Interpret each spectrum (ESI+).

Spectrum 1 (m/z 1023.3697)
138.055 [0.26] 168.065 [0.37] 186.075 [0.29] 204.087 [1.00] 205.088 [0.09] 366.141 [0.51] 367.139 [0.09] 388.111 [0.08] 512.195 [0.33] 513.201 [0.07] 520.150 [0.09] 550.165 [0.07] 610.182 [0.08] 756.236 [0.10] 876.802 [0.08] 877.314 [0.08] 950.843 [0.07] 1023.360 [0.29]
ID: Small ions: 138.055 C7H8NO2+. Formula: undetermined. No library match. RT = 0.2 min

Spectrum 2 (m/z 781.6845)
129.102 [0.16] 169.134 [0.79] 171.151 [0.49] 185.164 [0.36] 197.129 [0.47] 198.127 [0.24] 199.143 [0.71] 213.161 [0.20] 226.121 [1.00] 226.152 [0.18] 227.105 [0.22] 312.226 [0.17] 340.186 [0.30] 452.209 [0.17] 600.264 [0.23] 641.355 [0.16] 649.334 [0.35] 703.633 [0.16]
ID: Small ions: 169.134 C9H17N2O+. Formula: undetermined. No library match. RT = 3.7 min

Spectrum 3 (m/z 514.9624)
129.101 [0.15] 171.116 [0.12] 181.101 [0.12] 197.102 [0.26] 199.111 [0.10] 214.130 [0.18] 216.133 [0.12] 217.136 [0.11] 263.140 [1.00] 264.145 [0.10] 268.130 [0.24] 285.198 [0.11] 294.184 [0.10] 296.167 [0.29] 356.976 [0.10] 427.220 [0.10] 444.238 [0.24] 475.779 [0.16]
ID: Formula: undetermined. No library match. RT = 3.8 min

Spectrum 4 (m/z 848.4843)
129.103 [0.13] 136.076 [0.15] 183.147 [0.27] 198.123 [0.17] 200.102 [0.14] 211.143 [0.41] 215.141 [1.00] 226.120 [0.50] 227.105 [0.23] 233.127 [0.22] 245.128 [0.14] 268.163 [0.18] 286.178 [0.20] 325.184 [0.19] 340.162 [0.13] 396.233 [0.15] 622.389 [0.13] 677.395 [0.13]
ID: Small ions: 136.076 C8H10NO+, 129.103 C6H13N2O+. Formula: undetermined. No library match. RT = 4.7 min

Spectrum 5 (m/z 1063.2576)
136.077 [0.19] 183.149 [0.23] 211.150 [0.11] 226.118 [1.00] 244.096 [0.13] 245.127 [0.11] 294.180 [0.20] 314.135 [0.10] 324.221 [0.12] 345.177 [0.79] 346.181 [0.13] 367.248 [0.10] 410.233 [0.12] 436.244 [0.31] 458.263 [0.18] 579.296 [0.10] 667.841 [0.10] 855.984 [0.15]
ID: Formula: undetermined. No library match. RT = 4.8 min

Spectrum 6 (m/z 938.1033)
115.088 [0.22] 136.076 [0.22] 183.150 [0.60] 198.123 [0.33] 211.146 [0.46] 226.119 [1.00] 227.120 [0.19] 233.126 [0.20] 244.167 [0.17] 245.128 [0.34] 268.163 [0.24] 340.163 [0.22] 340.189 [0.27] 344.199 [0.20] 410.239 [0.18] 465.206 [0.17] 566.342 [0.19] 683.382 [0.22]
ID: Small ions: 136.076 C8H10NO+. Formula: undetermined. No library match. RT = 4.9 min

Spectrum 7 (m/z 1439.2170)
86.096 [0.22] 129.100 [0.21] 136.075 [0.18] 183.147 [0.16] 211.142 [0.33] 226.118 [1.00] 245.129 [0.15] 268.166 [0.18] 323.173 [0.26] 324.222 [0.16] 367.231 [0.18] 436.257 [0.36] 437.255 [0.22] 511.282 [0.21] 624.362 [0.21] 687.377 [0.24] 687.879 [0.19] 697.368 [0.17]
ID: Small ions: 86.096 C5H12N+. Formula: undetermined. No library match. RT = 5.0 min

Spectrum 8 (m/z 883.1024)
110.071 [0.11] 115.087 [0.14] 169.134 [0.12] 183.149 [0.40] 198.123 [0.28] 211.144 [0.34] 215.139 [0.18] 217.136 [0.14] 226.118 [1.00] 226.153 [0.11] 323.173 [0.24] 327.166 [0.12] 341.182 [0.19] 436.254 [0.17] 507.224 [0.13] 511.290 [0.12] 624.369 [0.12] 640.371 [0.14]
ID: Small ions: 169.134 C9H17N2O+, 115.087 C5H11N2O+. Formula: undetermined. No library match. RT = 5.1 min

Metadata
Species: Homo sapiens
MS platform: maXis
Extract: methanol-water (4:1)
Method: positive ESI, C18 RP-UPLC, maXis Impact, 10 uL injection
Material: breast milk
Clinical group: healthy
Accession: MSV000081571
